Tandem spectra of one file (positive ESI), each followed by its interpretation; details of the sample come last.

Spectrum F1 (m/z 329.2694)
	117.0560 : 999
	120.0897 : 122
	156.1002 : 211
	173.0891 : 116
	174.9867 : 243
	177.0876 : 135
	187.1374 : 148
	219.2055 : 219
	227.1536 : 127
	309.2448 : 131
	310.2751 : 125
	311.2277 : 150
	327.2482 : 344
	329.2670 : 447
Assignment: Ion formula probably C19H37O4+. This scan alone may not settle the call. Much of the strong signal is not assigned to this ion. RT = 6.3 min

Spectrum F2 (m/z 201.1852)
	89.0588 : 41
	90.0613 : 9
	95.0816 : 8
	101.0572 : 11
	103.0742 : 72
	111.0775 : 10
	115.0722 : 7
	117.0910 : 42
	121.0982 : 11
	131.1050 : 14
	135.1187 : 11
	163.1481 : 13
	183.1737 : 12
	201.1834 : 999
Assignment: Ion C12H25O2+, likely [M+H]+ of C12H24O2; structure open. This scan alone may not settle the call. (p = 0.90). RT = 6.3 min.
Fragment ions: 103.0742 C5H11O2+; 117.0910 C6H13O2+; 183.1737 C12H23O+; 201.1834 C12H25O2+ precursor

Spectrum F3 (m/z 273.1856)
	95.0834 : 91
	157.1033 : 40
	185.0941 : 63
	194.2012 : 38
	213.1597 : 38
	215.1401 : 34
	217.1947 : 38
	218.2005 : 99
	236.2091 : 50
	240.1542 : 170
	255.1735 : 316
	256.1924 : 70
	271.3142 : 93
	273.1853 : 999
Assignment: Tentatively Galaxolidone, CC1COC(=O)c2cc3c(cc21)C(C)(C)C(C)C3(C)C (C18H24O2, [M+H]+). RT = 6.3 min

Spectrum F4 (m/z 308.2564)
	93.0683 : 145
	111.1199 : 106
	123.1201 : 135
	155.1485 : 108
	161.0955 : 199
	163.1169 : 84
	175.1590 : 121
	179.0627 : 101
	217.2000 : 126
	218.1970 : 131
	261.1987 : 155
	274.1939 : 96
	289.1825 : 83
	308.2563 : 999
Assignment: Ion formula probably C19H34NO2+. This scan alone may not settle the call. RT = 6.3 min

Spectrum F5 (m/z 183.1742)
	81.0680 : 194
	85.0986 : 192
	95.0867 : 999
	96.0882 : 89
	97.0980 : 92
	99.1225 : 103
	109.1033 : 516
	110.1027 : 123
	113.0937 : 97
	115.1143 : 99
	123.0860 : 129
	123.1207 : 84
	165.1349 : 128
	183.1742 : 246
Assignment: The ion is C12H23O+. This scan alone may not settle the call. Much of the strong signal is not assigned to this ion. RT = 6.3 min

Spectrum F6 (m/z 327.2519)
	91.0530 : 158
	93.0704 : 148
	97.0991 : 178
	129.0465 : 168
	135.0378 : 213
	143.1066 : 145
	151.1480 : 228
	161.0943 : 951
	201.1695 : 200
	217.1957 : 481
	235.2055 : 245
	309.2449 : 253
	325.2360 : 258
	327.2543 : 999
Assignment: The ion is C19H35O4+. RT = 6.3 min

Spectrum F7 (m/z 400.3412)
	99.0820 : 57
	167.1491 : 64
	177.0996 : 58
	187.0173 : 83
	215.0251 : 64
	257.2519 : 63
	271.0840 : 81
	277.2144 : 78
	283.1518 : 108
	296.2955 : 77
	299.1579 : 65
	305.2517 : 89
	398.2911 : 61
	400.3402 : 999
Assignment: Ion formula probably C23H46NO4+. RT = 6.4 min

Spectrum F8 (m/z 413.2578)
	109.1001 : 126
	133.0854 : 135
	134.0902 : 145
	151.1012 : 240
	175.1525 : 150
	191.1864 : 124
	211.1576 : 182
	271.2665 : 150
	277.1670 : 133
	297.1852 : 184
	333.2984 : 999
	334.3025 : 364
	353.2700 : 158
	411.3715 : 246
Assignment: Ion formula probably C19H41O7S+. This scan alone may not settle the call. RT = 6.4 min

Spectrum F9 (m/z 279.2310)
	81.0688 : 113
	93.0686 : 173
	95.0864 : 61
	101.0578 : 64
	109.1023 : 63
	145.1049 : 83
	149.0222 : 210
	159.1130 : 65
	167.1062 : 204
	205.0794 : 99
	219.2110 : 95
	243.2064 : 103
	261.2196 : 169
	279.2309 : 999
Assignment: The ion is C18H31O2+. RT = 6.4 min

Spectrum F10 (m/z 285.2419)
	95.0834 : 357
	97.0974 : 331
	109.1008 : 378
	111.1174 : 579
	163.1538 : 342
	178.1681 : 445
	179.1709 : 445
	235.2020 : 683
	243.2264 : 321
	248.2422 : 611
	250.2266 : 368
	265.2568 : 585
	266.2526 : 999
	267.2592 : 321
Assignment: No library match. No formula scored well. Fragments with one fitting formula: 111.1174 C8H15+, 109.1008 C8H13+. RT = 6.4 min

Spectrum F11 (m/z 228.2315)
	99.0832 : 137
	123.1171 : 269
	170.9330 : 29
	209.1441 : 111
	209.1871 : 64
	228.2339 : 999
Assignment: The ion is C14H30NO+. RT = 6.4 min

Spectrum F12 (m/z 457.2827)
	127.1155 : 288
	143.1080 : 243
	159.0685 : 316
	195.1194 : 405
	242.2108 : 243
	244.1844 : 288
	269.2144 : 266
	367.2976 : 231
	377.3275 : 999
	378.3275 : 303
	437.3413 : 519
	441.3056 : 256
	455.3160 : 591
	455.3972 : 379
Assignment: The ion is C21H45O8S+. This scan alone may not settle the call. Much of the strong signal is not assigned to this ion. RT = 6.4 min

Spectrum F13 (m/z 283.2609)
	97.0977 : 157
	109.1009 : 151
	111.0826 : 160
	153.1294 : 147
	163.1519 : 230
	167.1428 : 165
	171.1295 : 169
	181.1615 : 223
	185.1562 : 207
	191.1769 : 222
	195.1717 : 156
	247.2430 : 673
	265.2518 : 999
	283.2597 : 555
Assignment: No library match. Tentative formulas, best first: C18H35O2+ 0.77. The first would be C18H34O2 as [M+H]+. If C18H35O2+: assigned ions: 265.2518 C18H33O+, 247.2430 C18H31+, 167.1428 C11H19O+, 109.1009 C8H13+. Precursor loses H2O to 265.2518. RT = 6.4 min

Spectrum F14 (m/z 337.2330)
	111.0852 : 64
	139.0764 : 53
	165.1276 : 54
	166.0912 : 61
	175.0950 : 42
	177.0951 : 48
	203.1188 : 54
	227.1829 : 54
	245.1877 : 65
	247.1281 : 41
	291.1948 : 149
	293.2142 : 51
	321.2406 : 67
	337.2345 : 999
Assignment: The ion is C18H34NaO4+. This ion alone may not settle the call. RT = 6.4 min

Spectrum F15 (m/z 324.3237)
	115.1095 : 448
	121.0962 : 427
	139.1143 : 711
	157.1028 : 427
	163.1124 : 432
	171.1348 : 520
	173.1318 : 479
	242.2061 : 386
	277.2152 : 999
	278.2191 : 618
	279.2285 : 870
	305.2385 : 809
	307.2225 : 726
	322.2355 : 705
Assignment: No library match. No formula scored well. Fragments with one fitting formula: 121.0962 C4H13N2O2+. RT = 6.5 min

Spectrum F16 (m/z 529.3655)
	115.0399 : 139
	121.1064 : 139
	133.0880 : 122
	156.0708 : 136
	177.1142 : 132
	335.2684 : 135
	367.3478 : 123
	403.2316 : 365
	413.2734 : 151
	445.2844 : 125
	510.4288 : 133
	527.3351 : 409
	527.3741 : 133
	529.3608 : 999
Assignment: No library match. No formula scored well. RT = 6.5 min

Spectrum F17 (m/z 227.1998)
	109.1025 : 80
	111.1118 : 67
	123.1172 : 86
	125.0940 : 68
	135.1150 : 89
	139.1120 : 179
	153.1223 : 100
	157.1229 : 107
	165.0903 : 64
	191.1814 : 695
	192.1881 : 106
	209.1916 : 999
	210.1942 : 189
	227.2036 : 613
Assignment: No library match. No formula scored well. Fragments with one fitting formula: 157.1229 C9H17O2+, 123.1172 C9H15+. RT = 6.5 min

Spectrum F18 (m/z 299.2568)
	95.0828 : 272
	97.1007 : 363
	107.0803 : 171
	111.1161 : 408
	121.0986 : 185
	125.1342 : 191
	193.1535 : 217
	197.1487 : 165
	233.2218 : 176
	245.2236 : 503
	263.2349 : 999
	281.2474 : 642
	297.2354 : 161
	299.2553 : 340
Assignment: The ion is C18H35O3+. This scan alone may not settle the call. RT = 6.5 min

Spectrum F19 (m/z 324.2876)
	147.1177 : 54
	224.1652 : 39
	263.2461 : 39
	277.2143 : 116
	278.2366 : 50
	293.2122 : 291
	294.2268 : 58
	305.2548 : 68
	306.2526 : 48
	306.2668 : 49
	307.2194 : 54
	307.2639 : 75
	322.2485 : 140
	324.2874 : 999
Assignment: Ion formula probably C20H38NO2+. This scan alone may not settle the call. RT = 6.5 min

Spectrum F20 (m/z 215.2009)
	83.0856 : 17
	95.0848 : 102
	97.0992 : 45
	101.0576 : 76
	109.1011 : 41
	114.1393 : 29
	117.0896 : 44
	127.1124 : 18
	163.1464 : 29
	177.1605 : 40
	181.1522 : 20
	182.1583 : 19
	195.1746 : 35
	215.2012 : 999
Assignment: Ion C13H27O2+, likely [M+H]+ of C13H26O2; structure open. RT = 6.5 min

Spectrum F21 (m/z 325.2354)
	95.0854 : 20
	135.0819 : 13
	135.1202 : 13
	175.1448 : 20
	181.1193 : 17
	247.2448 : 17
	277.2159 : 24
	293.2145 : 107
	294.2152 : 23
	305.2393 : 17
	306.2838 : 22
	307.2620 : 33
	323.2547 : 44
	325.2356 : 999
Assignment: The ion is C19H33O4+. This scan alone may not settle the call. RT = 6.5 min

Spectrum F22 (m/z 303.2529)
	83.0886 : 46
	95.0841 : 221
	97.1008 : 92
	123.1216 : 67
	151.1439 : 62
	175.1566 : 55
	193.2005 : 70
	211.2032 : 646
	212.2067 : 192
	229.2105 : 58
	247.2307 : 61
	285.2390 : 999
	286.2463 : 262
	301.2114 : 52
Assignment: The ion is C17H35O4+. This scan alone may not settle the call. RT = 6.5 min

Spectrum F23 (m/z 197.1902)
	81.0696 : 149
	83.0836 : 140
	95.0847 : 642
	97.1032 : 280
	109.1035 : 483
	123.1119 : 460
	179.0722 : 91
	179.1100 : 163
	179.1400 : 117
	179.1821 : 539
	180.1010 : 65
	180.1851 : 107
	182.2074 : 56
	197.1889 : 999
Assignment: The ion is C13H25O+. This scan alone may not settle the call. RT = 6.5 min

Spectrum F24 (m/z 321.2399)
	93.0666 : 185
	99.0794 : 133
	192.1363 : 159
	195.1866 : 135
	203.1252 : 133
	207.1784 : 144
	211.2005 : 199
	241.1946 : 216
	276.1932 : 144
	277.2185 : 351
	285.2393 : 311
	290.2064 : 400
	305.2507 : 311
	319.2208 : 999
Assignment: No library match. No formula scored well. RT = 6.6 min

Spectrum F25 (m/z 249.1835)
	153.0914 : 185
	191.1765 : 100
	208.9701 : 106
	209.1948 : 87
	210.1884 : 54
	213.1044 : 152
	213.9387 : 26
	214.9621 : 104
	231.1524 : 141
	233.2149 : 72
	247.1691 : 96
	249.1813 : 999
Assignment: The ion is C14H26NaO2+. This ion alone may not settle the call. RT = 6.6 min

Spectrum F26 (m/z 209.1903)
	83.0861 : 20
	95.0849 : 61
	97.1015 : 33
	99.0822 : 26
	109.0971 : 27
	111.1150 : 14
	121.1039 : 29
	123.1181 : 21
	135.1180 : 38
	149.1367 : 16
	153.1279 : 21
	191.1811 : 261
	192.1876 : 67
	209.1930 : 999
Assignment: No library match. No formula scored well. Fragments with one fitting formula: 153.1279 C10H17O+, 97.1015 C7H13+, 83.0861 C6H11+. RT = 6.6 min

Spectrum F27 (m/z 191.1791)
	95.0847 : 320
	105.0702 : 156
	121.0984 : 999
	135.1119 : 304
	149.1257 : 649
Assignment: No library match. No formula scored well. Fragments with one fitting formula: 105.0702 C8H9+. RT = 6.6 min

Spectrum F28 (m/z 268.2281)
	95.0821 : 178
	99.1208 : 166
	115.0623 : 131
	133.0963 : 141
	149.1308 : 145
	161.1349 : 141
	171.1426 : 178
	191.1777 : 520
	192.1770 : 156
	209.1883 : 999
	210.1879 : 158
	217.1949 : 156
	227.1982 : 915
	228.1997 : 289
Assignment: Ion formula probably C16H30NO2+. This scan alone may not settle the call. Much of the strong signal is not assigned to this ion. RT = 6.6 min

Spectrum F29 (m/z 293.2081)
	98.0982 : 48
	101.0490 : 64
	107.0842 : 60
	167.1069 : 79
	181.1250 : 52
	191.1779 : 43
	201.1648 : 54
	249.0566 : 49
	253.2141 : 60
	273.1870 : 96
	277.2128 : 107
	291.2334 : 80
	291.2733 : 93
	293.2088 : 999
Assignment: The ion is C16H30NaO3+. This ion alone may not settle the call. RT = 6.6 min

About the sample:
Sample origin: Homo sapiens
Instrument: maXis
Preparation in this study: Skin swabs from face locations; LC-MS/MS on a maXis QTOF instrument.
Sample metadata: treatment: Colgate facial cleanser; material: facial skin swab; time: day 14, 24 hours after use
Data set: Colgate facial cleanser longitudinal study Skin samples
